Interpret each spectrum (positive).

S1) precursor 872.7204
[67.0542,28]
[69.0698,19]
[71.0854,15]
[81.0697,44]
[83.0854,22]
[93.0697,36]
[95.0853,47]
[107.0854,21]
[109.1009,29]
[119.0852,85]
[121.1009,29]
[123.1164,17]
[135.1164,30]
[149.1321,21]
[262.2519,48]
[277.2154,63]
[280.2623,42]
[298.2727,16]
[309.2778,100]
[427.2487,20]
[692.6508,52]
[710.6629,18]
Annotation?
Low-mass fragments fit 149.1321 C11H17+, 135.1164 C10H15+, 123.1164 C9H15+, 121.1009 C9H13+, 119.0852 C9H11+, 109.1009 C8H13+, 107.0854 C8H11+, 95.0853 C7H11+, 93.0697 C7H9+, 83.0854 C6H11+, 81.0697 C6H9+, 71.0854 C5H11+, 69.0698 C5H9+, 67.0542 C5H7+. Formula: undetermined. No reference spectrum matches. tR 10.5 min.

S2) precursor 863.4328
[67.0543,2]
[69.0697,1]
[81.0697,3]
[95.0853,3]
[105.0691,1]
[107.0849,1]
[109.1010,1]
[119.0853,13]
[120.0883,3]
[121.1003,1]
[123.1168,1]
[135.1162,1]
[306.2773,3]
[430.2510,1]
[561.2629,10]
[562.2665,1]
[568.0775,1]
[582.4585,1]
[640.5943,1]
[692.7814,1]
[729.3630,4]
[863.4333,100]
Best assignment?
Low-mass fragments fit 135.1162 C10H15+, 123.1168 C9H15+, 119.0853 C9H11+, 109.1010 C8H13+, 107.0849 C8H11+, 105.0691 C8H9+, 95.0853 C7H11+, 81.0697 C6H9+, 69.0697 C5H9+, 67.0543 C5H7+. Formula: undetermined. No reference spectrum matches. tR 10.5 min.

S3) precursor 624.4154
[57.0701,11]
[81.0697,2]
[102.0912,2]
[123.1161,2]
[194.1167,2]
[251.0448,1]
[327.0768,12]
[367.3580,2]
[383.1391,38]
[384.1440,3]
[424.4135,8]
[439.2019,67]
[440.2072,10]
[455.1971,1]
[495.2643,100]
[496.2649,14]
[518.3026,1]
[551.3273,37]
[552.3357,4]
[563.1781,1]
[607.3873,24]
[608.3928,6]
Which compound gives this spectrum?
Tentative composition C38H59NO4P+. Estimated probability 0.64. tR 10.5 min.
Assigned peaks: 607.3873 C38H56O4P+; 551.3273 C34H48O4P+; 495.2643 C30H40O4P+; 439.2019 C26H32O4P+; 383.1391 C22H24O4P+; 327.0768 C18H16O4P+; 57.0701 C4H9+
Candidates for C38H55O4P [M+NH4]+, with the chance of each: CC(C)(C)c1ccc(OP(=O)(Oc2ccc(C(C)(C)C)cc2C(C)(C)C)Oc2ccc(C(C)(C)C)cc2C(C)(C)C)cc1 (in silico) (17%); none of these (83%)

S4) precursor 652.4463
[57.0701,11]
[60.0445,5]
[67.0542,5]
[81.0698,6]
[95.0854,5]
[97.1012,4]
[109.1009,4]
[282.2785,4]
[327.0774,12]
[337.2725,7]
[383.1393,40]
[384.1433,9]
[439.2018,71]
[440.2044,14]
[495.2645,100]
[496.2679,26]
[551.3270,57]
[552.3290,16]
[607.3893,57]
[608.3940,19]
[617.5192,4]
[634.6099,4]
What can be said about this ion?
Mass differences fit C2H7N to 607.3893. Low-mass fragments fit 81.0698 C6H9+, 67.0542 C5H7+, 57.0701 C4H9+. Formula: undetermined. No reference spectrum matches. tR 10.5 min.

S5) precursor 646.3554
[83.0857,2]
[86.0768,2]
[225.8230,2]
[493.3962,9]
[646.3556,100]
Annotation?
Likely formula C31H53N5O7 ([M+K]+, ion C31H53KN5O7+). Likely class: Peptidomimetics. This ion alone may not settle the call. Estimated probability 0.90. tR 10.6 min.
Assigned peaks: 646.3556 C31H53KN5O7+ precursor; 493.3962 C27H51N5O3+•; 83.0857 C6H11+

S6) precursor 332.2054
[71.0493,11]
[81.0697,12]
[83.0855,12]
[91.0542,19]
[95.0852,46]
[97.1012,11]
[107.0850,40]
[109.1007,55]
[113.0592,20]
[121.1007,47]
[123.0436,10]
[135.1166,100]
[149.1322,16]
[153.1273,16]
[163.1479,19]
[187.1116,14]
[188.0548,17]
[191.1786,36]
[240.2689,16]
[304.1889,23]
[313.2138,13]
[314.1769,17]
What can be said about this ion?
Tentative composition C16H30NO6+. Estimated probability 0.60. tR 10.6 min.
Assigned peaks: 191.1786 C14H23+; 188.0548 C7H10NO5+; 187.1116 C13H15O+; 163.1479 C12H19+; 153.1273 C10H17O+; 149.1322 C11H17+; 135.1166 C10H15+; 123.0436 C7H7O2+; 121.1007 C9H13+; 113.0592 C6H9O2+; 109.1007 C8H13+; 107.0850 C8H11+; 97.1012 C7H13+; 95.0852 C7H11+; 91.0542 C7H7+; 83.0855 C6H11+; 81.0697 C6H9+; 71.0493 C4H7O+

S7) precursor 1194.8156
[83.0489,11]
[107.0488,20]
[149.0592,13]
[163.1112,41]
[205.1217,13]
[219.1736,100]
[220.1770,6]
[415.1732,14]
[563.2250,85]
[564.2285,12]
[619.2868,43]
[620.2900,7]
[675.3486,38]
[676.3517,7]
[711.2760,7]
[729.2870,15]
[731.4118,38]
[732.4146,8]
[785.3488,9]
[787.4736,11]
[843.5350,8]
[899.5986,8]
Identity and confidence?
[M+NH4]+ of C73H108O12, probably Antioxidant 1010, CC(C)(C)c1cc(CCC(=O)OCC(COC(=O)CCc2cc(C(C)(C)C)c(O)c(C(C)(C)C)c2)(COC(=O)CCc2cc(C(C)(C)C)c(O)c(C(C)(C)C)c2)COC(=O)CCc2cc(C(C)(C)C)c(O)c(C(C)(C)C)c2)cc(C(C)(C)C)c1O. Estimated probability 0.85. tR 10.6 min.
Assigned peaks: 899.5986 C56H83O9+; 787.4736 C48H67O9+; 785.3488 C45H53O12+; 731.4118 C44H59O9+; 729.2870 C41H45O12+; 675.3486 C40H51O9+; 415.1732 C23H27O7+; 219.1736 C15H23O+ (*Cc1cc(C(C)(C)C)c(O)c(C(C)(C)C)c1); 205.1217 C13H17O2+; 163.1112 C11H15O+; 149.0592 C9H9O2+; 107.0488 C7H7O+ hydroxybenzyl; 83.0489 C5H7O+
Candidates for C73H108O12 [M+NH4]+, with the chance of each: Antioxidant 1010, CC(C)(C)c1cc(CCC(=O)OCC(COC(=O)CCc2cc(C(C)(C)C)c(O)c(C(C)(C)C)c2)(COC(=O)CCc2cc(C(C)(C)C)c(O)c(C(C)(C)C)c2)COC(=O)CCc2cc(C(C)(C)C)c(O)c(C(C)(C)C)c2)cc(C(C)(C)C)c1O (85%); none of these (15%)

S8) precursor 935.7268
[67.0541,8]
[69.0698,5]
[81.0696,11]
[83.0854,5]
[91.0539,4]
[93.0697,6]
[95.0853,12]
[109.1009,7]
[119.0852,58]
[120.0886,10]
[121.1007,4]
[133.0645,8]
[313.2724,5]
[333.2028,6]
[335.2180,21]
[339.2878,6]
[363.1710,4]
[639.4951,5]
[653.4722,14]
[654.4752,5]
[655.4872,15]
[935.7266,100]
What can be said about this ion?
Likely formula C57H100O8 ([M+Na]+, ion C57H100NaO8+). A better scan would help confirm this. Estimated probability 0.88. tR 10.6 min.
Assigned peaks: 935.7266 C57H100NaO8+ precursor; 655.4872 C39H68NaO6+; 653.4722 C39H66NaO6+; 339.2878 C21H39O3+; 335.2180 C18H32NaO4+; 333.2028 C18H30NaO4+; 313.2724 C19H37O3+; 133.0645 C9H9O+; 121.1007 C9H13+; 119.0852 C9H11+; 109.1009 C8H13+; 95.0853 C7H11+; 93.0697 C7H9+; 91.0539 C7H7+; 83.0854 C6H11+; 81.0696 C6H9+; 69.0698 C5H9+; 67.0541 C5H7+

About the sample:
Sample origin: Alternaria
Acquired on: Q Exactive
Preparation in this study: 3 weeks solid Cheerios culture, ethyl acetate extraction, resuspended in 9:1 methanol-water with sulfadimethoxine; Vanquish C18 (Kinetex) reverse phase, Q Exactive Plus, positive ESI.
Time: 3 weeks
Method: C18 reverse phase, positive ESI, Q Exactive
Material: fungal culture extract
Extract: ethyl acetate
Data set: Chemical and Genetic Fungal Diversity
